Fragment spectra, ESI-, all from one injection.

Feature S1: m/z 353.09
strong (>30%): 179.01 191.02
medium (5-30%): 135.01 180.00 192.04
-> Best ion formula, uncertain: C16H17O9-. This spectrum alone may not be enough to confirm it. Confidence 0.60.
Ranked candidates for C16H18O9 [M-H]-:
- Chlorogenic Acid, O=C(C=Cc1ccc(O)c(O)c1)OC1CC(O)(C(=O)O)CC(O)C1O: 0.42
- none of these: 0.58

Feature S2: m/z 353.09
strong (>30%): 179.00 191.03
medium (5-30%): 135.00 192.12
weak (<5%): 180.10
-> Best ion formula, uncertain: C16H17O9-. This spectrum alone may not be enough to confirm it.

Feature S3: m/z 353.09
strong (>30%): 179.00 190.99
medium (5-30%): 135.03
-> Best ion formula, uncertain: C16H17O9-. This spectrum alone may not be enough to confirm it.

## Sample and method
Instrument: LTQ-FT
